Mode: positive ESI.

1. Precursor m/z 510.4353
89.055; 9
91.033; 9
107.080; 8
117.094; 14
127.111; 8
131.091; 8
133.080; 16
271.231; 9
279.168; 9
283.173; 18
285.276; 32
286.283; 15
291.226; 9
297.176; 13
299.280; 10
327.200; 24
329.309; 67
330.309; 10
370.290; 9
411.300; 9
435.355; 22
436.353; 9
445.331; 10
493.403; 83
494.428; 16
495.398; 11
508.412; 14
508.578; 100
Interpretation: Tentative composition C27H60NO7+. This spectrum alone may not be enough to confirm it. Some main peaks are unassigned, so the spectrum may be mixed. tR 1889 s.

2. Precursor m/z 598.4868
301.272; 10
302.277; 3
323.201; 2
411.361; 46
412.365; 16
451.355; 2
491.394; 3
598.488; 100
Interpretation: Tentative composition C31H68NO9+. tR 1891 s.

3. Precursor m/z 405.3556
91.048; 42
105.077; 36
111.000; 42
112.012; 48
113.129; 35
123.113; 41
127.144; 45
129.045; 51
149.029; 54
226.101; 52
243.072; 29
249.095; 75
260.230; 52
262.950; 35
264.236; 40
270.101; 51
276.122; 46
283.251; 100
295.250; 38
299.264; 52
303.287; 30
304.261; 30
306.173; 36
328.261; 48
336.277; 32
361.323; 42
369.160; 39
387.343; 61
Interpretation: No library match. Formula: undetermined. Neutral losses: H2O to 387.343. tR 1898 s.

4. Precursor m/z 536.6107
95.086; 1
130.159; 1 (C8H20N+)
282.321; 1
283.280; 2
284.330; 7 (C19H42N+)
285.334; 1
296.335; 1
297.335; 1
298.344; 7 (C20H44N+)
299.344; 1
329.299; 1
517.401; 1
519.436; 1
533.522; 1
533.771; 1
534.427; 1
534.593; 5
536.611; 100 (precursor)
Interpretation: Tentative composition C37H78N+. tR 1901 s.
Chance of each structure: heptadecyl-dimethyl-octadecylazanium, CCCCCCCCCCCCCCCCCC[N+](C)(C)CCCCCCCCCCCCCCCCC as [M]+ (34%) | N-methyl-N-octadecyloctadecan-1-amine, CCCCCCCCCCCCCCCCCCN(C)CCCCCCCCCCCCCCCCCC as [M+H]+ (13%) | not listed (53%)

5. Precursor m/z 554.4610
111.117; 2 (C8H15+)
117.086; 5
131.102; 2
257.250; 2
279.182; 3
301.272; 36 (C18H37O3+)
302.274; 6
389.327; 2
407.340; 3
447.366; 4
537.431; 2 (C29H61O8+ (loss of NH3))
551.620; 2
554.461; 100 (precursor)
Interpretation: Ion C29H64NO8+, likely [M+NH4]+ of C29H60O8; structure open. tR 1904 s.

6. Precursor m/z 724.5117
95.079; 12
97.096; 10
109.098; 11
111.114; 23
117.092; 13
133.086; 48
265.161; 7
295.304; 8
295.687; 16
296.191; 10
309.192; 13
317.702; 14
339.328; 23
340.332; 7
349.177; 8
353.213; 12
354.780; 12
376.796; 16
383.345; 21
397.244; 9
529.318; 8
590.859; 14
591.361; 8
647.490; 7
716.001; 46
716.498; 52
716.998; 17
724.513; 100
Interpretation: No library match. Formula: undetermined. Low-mass fragments fit 117.092 C6H13O2+. tR 1907 s.

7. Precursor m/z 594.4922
109.109; 5
113.068; 5
133.083; 6
145.047; 4
145.122; 100 (C8H17O2+)
286.213; 5
288.188; 5
289.240; 36
309.200; 4
327.208; 6
361.308; 9
371.244; 7
375.295; 6
394.348; 4
410.273; 4 (C19H40NO8+)
433.354; 15 (C24H49O6+)
445.524; 5
472.332; 6
505.421; 5 (C32H57O4+ (loss of H11NO4))
531.412; 4
558.453; 4
575.449; 11
577.488; 8
578.484; 9
579.478; 9
580.490; 9
592.412; 6
592.620; 12
Interpretation: The ion is C32H68NO8+. This scan alone may not settle the call. tR 1909 s.

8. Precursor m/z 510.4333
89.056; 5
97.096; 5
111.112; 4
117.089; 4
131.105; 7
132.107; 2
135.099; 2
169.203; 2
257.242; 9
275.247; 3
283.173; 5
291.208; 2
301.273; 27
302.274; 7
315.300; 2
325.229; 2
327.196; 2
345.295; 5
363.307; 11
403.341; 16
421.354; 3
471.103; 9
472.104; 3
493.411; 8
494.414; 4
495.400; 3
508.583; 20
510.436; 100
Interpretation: Tentative composition C27H60NO7+. This scan alone may not settle the call. tR 1914 s.

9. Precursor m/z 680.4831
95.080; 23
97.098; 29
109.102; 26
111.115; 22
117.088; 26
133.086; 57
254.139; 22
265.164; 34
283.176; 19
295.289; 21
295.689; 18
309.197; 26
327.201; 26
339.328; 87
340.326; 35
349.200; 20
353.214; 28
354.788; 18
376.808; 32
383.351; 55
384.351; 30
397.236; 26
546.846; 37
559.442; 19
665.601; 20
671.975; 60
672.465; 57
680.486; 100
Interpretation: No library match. Formula: undetermined. Low-mass fragments fit 111.115 C8H15+, 109.102 C8H13+. tR 1915 s.

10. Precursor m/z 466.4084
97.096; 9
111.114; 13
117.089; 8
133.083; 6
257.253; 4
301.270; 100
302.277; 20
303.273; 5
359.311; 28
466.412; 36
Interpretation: Ion C25H56NO6+, likely [M+NH4]+ of C25H52O6; structure open. Some main peaks are unassigned, so the spectrum may be mixed. tR 1930 s.

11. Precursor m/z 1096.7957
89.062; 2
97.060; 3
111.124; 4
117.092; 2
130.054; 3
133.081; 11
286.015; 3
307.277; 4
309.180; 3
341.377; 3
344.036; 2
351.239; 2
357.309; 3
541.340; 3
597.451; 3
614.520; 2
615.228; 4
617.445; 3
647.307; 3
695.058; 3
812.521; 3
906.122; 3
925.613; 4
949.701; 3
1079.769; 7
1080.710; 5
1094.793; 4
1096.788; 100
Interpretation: The ion is C54H114NO20+. This scan alone may not settle the call. tR 1931 s.

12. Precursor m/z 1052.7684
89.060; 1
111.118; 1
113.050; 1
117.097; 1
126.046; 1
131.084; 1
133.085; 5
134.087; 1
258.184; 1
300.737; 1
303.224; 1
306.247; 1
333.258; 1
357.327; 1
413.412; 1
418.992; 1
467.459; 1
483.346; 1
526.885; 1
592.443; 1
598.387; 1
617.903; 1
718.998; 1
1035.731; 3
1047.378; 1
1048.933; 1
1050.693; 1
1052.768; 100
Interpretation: Tentative composition C52H110NO19+. This scan alone may not settle the call. tR 1933 s.

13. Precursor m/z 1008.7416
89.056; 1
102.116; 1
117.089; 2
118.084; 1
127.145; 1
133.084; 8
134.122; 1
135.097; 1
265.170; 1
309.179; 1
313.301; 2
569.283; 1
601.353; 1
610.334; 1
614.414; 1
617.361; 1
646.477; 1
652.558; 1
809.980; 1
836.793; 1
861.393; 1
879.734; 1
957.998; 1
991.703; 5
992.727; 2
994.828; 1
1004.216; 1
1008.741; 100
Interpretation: Tentative composition C50H106NO18+. This scan alone may not settle the call. tR 1936 s.

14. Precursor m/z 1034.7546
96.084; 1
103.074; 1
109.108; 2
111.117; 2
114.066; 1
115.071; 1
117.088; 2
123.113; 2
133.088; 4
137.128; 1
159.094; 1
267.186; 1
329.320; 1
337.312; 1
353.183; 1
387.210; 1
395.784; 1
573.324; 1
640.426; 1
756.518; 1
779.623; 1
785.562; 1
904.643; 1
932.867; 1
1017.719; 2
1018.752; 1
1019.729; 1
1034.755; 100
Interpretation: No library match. Formula: undetermined. Neutral losses: NH3 to 1017.719. Low-mass fragments fit 111.117 C8H15+. tR 1948 s.

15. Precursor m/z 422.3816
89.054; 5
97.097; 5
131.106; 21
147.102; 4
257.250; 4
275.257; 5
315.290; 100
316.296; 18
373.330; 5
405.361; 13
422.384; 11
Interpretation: Ion C23H52NO5+, likely [M+NH4]+ of C23H48O5; structure open. Some main peaks are unassigned, so the spectrum may be mixed. tR 1950 s.

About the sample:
Source: Bacteria (unidentified marine isolate)
Mass spectrometer: micrOTOF-Q II
Preparation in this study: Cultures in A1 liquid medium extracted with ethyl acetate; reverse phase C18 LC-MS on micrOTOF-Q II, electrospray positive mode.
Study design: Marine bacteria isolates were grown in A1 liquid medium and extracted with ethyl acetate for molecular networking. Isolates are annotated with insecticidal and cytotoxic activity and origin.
Extract: ethyl acetate
Material: bacterial culture extract
Method: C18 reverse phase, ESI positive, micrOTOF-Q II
Insecticidal activity class: C
Medium: A1 liquid medium
Study: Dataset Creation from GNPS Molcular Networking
